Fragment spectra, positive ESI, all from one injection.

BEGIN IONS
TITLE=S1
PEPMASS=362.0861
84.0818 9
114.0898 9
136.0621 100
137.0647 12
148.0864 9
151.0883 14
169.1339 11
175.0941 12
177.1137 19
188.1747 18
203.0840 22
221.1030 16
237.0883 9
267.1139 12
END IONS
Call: Small ions: 148.0864 C8H10N3+. No confident formula. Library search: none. RT = 0.4 min

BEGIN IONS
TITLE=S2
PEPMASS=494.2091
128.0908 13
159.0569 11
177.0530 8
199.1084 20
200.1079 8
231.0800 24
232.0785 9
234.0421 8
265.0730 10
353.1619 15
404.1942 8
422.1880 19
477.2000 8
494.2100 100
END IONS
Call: No confident formula. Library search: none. RT = 0.4 min

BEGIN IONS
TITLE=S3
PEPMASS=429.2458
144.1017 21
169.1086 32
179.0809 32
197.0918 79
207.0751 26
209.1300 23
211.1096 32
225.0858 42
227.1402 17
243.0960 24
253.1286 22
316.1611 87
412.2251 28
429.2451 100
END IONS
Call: Small ions: 144.1017 C7H14NO2+. No confident formula. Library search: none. RT = 1.0 min

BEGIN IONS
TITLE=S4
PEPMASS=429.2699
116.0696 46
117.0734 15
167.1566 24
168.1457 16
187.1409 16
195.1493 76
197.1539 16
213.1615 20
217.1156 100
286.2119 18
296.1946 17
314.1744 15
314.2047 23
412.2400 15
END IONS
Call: Best ion formula, uncertain: C20H37N4O6+. RT = 2.5 min

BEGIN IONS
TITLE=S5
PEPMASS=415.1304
132.0472 21 C5H10NOS+
142.0862 30 C7H12NO2+
159.0587 47 C6H11N2OS+
159.0893 10
160.0608 11
170.0535 11
175.0508 28 C7H12O3P+
184.0958 12 C9H14NO3+
188.0724 20
197.1300 11 C8H22O3P+
215.0841 13 C9H15N2O2S+
261.1259 26 C11H21N2O3S+
317.1522 100 C14H25N2O4S+
318.1505 15
END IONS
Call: Tentatively CCC(=O)SCCNC(=O)CCNC(=O)C(O)C(C)(C)COP(=O)(O)O (C14H27N2O8PS, [M+H]+). Class: Carboxylic acids and derivatives. A better scan would help confirm this. Estimated probability 0.66. RT = 2.6 min.
Possible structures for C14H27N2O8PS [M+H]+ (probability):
  CCC(=O)SCCNC(=O)CCNC(=O)C(O)C(C)(C)COP(=O)(O)O, p=0.66
  something else, p=0.34

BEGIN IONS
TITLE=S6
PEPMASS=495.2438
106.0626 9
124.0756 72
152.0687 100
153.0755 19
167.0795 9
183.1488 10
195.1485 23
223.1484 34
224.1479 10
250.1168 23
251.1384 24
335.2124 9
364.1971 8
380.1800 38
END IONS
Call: Small ions: 153.0755 C5H13O5+, 124.0756 C7H10NO+. No confident formula. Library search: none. RT = 2.9 min

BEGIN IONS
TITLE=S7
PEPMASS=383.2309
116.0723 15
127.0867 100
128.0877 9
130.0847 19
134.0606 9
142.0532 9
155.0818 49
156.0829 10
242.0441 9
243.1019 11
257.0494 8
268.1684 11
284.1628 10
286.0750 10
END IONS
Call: Small ions: 127.0867 C6H11N2O+. No confident formula. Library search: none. RT = 3.0 min

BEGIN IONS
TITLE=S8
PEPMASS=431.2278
116.0703 26 C5H10NO2+
120.0793 28
126.0902 32 C7H12NO+
136.0750 36 C8H10NO+
141.1015 100 C7H13N2O+
146.0615 25
169.0967 45 C8H13N2O2+
170.0997 27
217.1324 19 C13H17N2O+
223.0421 15
234.1179 13
262.1033 16
289.1545 43 C16H21N2O3+
360.1893 13
END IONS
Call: Best ion formula, uncertain: C22H31N4O5+. Estimated probability 0.56. RT = 3.2 min

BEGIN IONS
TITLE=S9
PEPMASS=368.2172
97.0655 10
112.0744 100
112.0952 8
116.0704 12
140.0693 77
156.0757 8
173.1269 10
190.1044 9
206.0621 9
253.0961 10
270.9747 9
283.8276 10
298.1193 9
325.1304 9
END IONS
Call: Best ion formula, uncertain: C18H30N3O5+. RT = 3.3 min

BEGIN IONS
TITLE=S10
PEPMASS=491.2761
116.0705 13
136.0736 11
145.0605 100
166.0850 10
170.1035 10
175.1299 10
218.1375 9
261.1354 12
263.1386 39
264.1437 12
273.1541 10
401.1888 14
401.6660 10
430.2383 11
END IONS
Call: Small ions: 170.1035 C6H12N5O+, 145.0605 C5H9N2O3+, 116.0705 C5H10NO2+. No confident formula. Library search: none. RT = 3.3 min

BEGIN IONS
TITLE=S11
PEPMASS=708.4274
197.1258 28 C8H15N5O+•
199.1449 12
213.1219 100
270.1825 17
280.1667 10
296.1945 16
298.1763 15
395.2669 14
397.2466 15 C24H33N2O3+
398.2484 11 C16H36N3O8+
468.3179 15 C23H42N5O5+
496.3137 47
497.3108 14
708.4210 19 C34H58N7O9+ precursor
END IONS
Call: Best ion formula, uncertain: C34H58N7O9+. Estimated probability 0.59. RT = 3.4 min.
Possible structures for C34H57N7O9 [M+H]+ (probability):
  CC(C)C(NC(=O)C(NC(=O)C1CCCN1C(=O)C(N)C(C)O)C(C)C)C(=O)NC(C(=O)N1CCCC1C(=O)N1CCCC1C(=O)O)C(C)C, p=0.40
  something else, p=0.60

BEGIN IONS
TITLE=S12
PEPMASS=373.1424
108.0798 35 C7H10N+
126.0954 4
148.0715 5
150.0913 50 C9H12NO+
151.0933 6
160.1120 4 C11H14N+
166.0870 8
168.1016 100 C9H14NO2+
169.1076 12
173.1352 6 C10H21S+
228.0280 5
233.1653 5
251.1493 4
293.1911 12
END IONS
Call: Best ion formula, uncertain: C16H25N2O6S+. Estimated probability 0.54. RT = 3.4 min

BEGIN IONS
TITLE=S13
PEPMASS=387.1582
120.0792 4
121.0898 3
126.0904 4 C7H12NO+
134.0959 34 C9H12N+
135.0990 4
180.1011 100 C10H14NO2+
181.1038 13
241.1154 4
END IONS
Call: Best ion formula, uncertain: C17H27N2O6S+. Estimated probability 0.54. RT = 3.6 min.
Possible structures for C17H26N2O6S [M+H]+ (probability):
  CC(C)OCCS(=O)(=O)NCC(=O)N(C)C(Cc1ccccc1)C(=O)O, p=0.16
  something else, p=0.84

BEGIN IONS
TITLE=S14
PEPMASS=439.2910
116.0709 11 C5H10NO2+
126.0547 11 C6H8NO2+
159.1158 8 C12H15+
161.0928 9
167.1504 9
183.1476 15
210.1639 9
211.1426 14
229.1534 100 C11H21N2O3+
230.1601 10
287.1787 8
326.2055 50 C16H28N3O4+
327.2096 9
385.2395 14
END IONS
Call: Best ion formula, uncertain: C22H39N4O5+. Estimated probability 0.56. RT = 3.8 min.
Possible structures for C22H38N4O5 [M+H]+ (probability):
  CC(C)CC(N)C(=O)N1CCCC1C(=O)N1CCCC1C(=O)NC(CC(C)C)C(=O)O, p=0.10
  something else, p=0.90

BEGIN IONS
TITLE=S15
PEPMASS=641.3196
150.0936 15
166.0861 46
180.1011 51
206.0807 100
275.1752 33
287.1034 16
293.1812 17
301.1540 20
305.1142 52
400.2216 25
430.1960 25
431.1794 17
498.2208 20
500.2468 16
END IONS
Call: Small ions: 166.0861 C9H12NO2+. No confident formula. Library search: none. RT = 4.6 min

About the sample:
Organism: Mus musculus
MS platform: impact
Study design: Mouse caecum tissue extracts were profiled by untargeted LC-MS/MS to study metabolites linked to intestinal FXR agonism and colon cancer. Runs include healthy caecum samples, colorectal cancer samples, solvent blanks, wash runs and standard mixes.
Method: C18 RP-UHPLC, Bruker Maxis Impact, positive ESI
Material: caecum tissue
Extract: methanol-water (1:1)
Health: healthy
Dataset: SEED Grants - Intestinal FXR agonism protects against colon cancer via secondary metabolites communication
